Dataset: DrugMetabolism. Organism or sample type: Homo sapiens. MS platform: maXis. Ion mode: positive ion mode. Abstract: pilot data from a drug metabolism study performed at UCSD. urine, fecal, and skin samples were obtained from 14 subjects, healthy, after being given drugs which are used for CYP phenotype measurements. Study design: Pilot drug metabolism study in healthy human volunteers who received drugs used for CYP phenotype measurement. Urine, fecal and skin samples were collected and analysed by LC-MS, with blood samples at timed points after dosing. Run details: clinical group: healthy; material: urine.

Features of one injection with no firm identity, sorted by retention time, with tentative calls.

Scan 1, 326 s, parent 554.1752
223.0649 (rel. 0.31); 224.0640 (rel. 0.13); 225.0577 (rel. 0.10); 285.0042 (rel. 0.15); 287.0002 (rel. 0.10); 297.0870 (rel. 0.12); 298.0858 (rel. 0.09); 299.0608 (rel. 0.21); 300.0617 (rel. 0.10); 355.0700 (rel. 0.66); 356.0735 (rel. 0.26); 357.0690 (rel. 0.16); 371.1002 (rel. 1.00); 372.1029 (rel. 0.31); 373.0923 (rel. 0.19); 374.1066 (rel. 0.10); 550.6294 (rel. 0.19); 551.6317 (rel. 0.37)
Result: Reads as siloxane background ion.

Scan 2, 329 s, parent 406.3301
137.1334 (rel. 0.07) <C10H17+>; 151.0723 (rel. 0.06) <C7H12NaO2+>; 191.1769 (rel. 0.06); 207.0223 (rel. 0.10); 289.1715 (rel. 0.07); 300.1464 (rel. 0.06); 360.3208 (rel. 0.18) <C22H43NNaO+ loss of CH2O2>; 361.3265 (rel. 0.10); 370.8404 (rel. 0.06); 388.9101 (rel. 0.05); 406.3299 (rel. 1.00) <precursor>
Result: Tentative composition C23H45NNaO3+. This ion alone may not settle the call.

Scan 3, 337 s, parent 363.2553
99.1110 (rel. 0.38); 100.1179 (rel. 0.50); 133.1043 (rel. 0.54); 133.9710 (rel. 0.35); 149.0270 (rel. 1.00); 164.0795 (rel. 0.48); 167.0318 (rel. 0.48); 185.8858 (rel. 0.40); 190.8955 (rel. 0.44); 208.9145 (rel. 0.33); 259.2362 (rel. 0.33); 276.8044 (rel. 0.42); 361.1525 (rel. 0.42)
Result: Tentative composition C22H35O4+. This scan alone may not settle the call. Much of the strong signal is not assigned to this ion.

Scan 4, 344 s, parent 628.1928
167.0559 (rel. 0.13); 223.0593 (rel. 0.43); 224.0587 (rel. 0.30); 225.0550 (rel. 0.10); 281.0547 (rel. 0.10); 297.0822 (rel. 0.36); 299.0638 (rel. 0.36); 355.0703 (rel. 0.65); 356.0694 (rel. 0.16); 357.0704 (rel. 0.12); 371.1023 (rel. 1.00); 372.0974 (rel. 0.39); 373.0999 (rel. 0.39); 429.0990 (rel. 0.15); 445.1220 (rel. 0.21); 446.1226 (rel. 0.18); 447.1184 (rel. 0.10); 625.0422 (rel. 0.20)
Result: Reads as siloxane background ion.

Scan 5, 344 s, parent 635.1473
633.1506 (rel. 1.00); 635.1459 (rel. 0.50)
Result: Tentative composition C27H30NaO16+. The selected precursor is its M+2 isotope peak.

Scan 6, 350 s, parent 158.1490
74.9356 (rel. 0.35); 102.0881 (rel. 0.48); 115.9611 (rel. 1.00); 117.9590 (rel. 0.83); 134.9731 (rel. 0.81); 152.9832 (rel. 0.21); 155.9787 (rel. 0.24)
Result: Reads as inorganic or metal-containing ion. This scan alone may not settle the call.

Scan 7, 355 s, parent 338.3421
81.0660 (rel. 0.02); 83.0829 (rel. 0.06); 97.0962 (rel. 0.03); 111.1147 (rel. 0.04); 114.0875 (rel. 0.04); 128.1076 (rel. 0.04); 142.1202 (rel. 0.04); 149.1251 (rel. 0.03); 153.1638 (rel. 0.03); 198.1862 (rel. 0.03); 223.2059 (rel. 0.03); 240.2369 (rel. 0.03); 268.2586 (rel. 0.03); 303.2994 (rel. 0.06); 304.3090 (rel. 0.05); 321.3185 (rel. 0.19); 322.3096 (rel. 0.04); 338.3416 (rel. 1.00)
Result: The ion is C22H44NO+.

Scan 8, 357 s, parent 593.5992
127.0903 (rel. 0.07); 208.9138 (rel. 0.07); 287.8035 (rel. 0.07); 294.9900 (rel. 0.07); 309.3267 (rel. 0.15) <C20H41N2+>; 310.3112 (rel. 1.00) <C20H40NO+>; 311.3091 (rel. 0.17); 315.9472 (rel. 0.07); 325.0977 (rel. 0.08); 327.3369 (rel. 0.66) <C20H43N2O+>; 337.1074 (rel. 0.12); 351.1938 (rel. 0.12); 434.2937 (rel. 0.11); 435.3009 (rel. 0.07); 575.5863 (rel. 0.07) <C38H75N2O+ loss of H2O>; 590.3659 (rel. 0.07); 591.3887 (rel. 0.10); 593.5948 (rel. 0.38) <precursor>
Result: Tentative composition C38H77N2O2+. This scan alone may not settle the call.
Ranked candidates for C38H76N2O2 [M+H]+: 0.24 CCCCCCCCCCCCCCCCCC(=O)NCCNC(=O)CCCCCCCCCCCCCCCCC; 0.03 CC(C)CCCCCCCCCCCCCCC(=O)NCCNC(=O)CCCCCCCCCCCCCCC(C)C; 0.73 something else

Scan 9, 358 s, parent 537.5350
254.2479 (rel. 0.03) <C16H32NO+>; 281.2952 (rel. 0.33) <C18H37N2+>; 282.2784 (rel. 0.65) <C18H36NO+>; 283.2816 (rel. 0.13); 299.3067 (rel. 0.41) <C18H39N2O+>; 300.3128 (rel. 0.07); 337.1119 (rel. 0.06); 408.7872 (rel. 0.05); 426.7969 (rel. 0.03); 489.7885 (rel. 0.04); 537.5353 (rel. 1.00) <precursor>
Result: [M+H]+ of C34H68N2O2; a weak lead is N-[2-(hexadecanoylamino)ethyl]hexadecanamide, CCCCCCCCCCCCCCCC(=O)NCCNC(=O)CCCCCCCCCCCCCCC or something close to it. Class: Fatty Acyls.
Ranked candidates for C34H68N2O2 [M+H]+: 0.64 N-[2-(hexadecanoylamino)ethyl]hexadecanamide, CCCCCCCCCCCCCCCC(=O)NCCNC(=O)CCCCCCCCCCCCCCC; 0.36 something else

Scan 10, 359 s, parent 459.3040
117.9576 (rel. 0.04); 135.9672 (rel. 0.06); 158.9917 (rel. 0.05); 163.0771 (rel. 0.05); 235.0541 (rel. 0.08); 273.1081 (rel. 0.05); 291.1134 (rel. 0.12) <C18H15N2O2+ loss of C12H24>; 292.1342 (rel. 0.07) <C19H18NO2+ loss of C11H21N>; 347.1771 (rel. 1.00) <C22H23N2O2+ loss of C8H16>; 348.1861 (rel. 0.18); 349.1613 (rel. 0.07); 349.1903 (rel. 0.06); 350.0004 (rel. 0.07); 390.3671 (rel. 0.04); 403.2375 (rel. 0.40) <C26H31N2O2+ loss of C4H8>; 404.2379 (rel. 0.11); 457.3146 (rel. 0.06); 459.2999 (rel. 0.17) <precursor>
Result: Tentative composition C30H39N2O2+. This scan alone may not settle the call.

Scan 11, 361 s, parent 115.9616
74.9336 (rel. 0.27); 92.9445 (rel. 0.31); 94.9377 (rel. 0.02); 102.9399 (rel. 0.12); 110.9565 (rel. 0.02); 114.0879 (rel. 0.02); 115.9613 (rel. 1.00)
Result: Reads as inorganic or metal-containing ion. This scan alone may not settle the call.

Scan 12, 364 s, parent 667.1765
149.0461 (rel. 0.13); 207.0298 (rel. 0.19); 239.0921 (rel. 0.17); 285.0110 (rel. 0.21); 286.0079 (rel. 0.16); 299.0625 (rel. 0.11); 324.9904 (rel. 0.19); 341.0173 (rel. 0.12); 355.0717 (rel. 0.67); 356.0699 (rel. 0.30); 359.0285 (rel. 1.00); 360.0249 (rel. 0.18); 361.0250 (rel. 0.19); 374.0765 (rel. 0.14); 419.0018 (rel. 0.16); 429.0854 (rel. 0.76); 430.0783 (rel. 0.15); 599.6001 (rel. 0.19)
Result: Reads as siloxane background ion. This scan alone may not settle the call.

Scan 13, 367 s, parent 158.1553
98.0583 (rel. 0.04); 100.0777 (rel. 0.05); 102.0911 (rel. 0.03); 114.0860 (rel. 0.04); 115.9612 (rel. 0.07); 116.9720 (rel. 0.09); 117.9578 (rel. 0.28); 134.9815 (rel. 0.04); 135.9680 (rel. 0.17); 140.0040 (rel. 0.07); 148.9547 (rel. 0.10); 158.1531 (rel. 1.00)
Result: Tentative composition C9H20NO+. This scan alone may not settle the call.

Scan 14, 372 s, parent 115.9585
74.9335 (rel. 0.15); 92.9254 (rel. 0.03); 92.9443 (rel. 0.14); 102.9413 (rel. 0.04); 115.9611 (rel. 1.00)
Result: Reads as inorganic or metal-containing ion.

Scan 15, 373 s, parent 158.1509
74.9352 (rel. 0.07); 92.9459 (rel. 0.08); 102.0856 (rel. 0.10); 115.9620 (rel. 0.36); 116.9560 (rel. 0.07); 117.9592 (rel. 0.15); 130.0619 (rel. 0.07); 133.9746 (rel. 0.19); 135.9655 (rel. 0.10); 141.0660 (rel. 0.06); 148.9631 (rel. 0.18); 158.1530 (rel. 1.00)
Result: Reads as inorganic or metal-containing ion. This scan alone may not settle the call.

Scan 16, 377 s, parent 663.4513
337.0961 (rel. 0.13); 383.1417 (rel. 0.14) <C22H24O4P+>; 383.1900 (rel. 0.09); 384.1467 (rel. 0.14); 439.2034 (rel. 0.12) <C26H32O4P+>; 495.2691 (rel. 0.44); 496.2712 (rel. 0.16); 517.0497 (rel. 0.11); 551.2488 (rel. 0.09); 551.3282 (rel. 0.36) <C34H48O4P+ loss of C8H16>; 552.3364 (rel. 0.13); 584.2090 (rel. 0.10); 591.2375 (rel. 0.11); 607.3881 (rel. 0.48) <C38H56O4P+ loss of C4H8>; 608.3951 (rel. 0.28); 609.4136 (rel. 0.14); 619.3616 (rel. 0.11); 663.4529 (rel. 1.00) <precursor>
Result: [M+H]+ of C42H63O4P; a weak lead is Tris(2,4-di-tert-butylphenyl)phosphate, CC(C)(C)c1ccc(OP(=O)(Oc2ccc(C(C)(C)C)cc2C(C)(C)C)Oc2ccc(C(C)(C)C)cc2C(C)(C)C)c(C(C)(C)C)c1 or something close to it. Class: Organic phosphoric acids and derivatives.
Ranked candidates for C42H63O4P [M+H]+: 0.47 Tris(2,4-di-tert-butylphenyl)phosphate, CC(C)(C)c1ccc(OP(=O)(Oc2ccc(C(C)(C)C)cc2C(C)(C)C)Oc2ccc(C(C)(C)C)cc2C(C)(C)C)c(C(C)(C)C)c1; 0.06 tris(2,6-ditert-butylphenyl) phosphate, CC(C)(C)c1cccc(C(C)(C)C)c1OP(=O)(Oc1c(C(C)(C)C)cccc1C(C)(C)C)Oc1c(C(C)(C)C)cccc1C(C)(C)C; 0.47 something else

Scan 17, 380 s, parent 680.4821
125.0633 (rel. 0.09); 129.0520 (rel. 0.08); 165.1620 (rel. 0.08) <C12H21+>; 337.1100 (rel. 0.08); 365.1303 (rel. 0.35); 366.1451 (rel. 0.12); 439.2072 (rel. 0.25); 440.2007 (rel. 0.14) <C25H31NO4P+>; 495.2630 (rel. 0.10) <C30H40O4P+ loss of C12H27N>; 551.3365 (rel. 0.33); 552.3306 (rel. 0.16); 607.3926 (rel. 0.39) <C38H56O4P+ loss of C4H11N>; 608.3913 (rel. 0.29); 663.4060 (rel. 0.14); 663.4573 (rel. 1.00) <C42H64O4P+ loss of NH3>; 664.4672 (rel. 0.40); 665.4677 (rel. 0.09); 677.7136 (rel. 0.09)
Result: Likely Tris(2,4-di-tert-butylphenyl)phosphate, CC(C)(C)c1ccc(OP(=O)(Oc2ccc(C(C)(C)C)cc2C(C)(C)C)Oc2ccc(C(C)(C)C)cc2C(C)(C)C)c(C(C)(C)C)c1 (C42H63O4P, [M+NH4]+). Class: Organic phosphoric acids and derivatives. This scan alone may not settle the call.
Ranked candidates for C42H63O4P [M+NH4]+: 0.74 Tris(2,4-di-tert-butylphenyl)phosphate, CC(C)(C)c1ccc(OP(=O)(Oc2ccc(C(C)(C)C)cc2C(C)(C)C)Oc2ccc(C(C)(C)C)cc2C(C)(C)C)c(C(C)(C)C)c1; 0.26 something else

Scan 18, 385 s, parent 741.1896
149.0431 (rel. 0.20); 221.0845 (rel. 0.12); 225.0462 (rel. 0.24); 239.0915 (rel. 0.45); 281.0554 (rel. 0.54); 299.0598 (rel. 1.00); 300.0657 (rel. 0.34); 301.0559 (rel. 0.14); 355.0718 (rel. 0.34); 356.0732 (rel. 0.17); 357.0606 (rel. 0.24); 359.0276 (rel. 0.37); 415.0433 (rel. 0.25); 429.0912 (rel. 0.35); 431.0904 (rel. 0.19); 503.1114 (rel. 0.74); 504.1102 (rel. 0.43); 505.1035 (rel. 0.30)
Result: Reads as siloxane background ion.

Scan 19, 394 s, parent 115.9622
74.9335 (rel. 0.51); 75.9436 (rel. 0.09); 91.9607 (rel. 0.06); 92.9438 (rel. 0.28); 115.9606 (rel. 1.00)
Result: Reads as inorganic or metal-containing ion. This scan alone may not settle the call.

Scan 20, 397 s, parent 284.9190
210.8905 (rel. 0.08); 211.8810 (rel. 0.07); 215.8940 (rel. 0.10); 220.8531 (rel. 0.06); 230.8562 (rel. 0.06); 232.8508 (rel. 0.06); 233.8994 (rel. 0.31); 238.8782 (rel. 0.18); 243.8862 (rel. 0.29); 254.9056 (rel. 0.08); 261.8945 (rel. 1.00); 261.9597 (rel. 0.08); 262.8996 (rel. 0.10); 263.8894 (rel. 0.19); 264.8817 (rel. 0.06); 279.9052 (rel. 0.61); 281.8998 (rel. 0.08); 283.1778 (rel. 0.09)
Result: Reads as inorganic or metal-containing ion. This scan alone may not settle the call.

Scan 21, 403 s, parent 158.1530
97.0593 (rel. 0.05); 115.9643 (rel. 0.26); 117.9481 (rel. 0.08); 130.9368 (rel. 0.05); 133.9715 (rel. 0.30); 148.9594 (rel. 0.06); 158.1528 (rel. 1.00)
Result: Reads as inorganic or metal-containing ion.

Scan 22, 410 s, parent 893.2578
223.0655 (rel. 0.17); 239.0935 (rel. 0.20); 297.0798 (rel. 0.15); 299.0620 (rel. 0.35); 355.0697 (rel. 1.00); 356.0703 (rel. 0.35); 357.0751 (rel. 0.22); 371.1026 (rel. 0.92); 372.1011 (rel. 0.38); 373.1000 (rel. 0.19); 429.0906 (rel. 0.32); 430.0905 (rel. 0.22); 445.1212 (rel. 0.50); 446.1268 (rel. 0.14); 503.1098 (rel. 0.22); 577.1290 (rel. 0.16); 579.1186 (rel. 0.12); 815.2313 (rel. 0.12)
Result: Reads as siloxane background ion. This scan alone may not settle the call.

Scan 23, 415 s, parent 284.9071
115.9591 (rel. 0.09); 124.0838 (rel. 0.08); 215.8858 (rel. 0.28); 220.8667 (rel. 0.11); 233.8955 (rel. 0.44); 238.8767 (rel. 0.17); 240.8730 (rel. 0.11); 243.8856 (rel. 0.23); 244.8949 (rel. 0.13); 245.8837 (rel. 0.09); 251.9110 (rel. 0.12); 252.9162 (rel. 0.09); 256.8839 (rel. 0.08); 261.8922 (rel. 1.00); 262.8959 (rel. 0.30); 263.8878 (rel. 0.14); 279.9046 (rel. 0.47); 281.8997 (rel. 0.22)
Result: Reads as inorganic or metal-containing ion.

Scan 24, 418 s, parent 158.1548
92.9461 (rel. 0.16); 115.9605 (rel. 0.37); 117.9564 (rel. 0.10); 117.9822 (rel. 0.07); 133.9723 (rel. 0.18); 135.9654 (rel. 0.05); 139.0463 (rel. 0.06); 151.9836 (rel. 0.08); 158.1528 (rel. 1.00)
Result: Reads as inorganic or metal-containing ion. This scan alone may not settle the call.

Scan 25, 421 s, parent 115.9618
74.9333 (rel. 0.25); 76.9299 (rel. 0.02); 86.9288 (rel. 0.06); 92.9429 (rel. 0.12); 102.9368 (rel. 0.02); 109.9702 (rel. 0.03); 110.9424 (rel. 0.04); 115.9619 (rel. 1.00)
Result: Reads as inorganic or metal-containing ion. This scan alone may not settle the call.
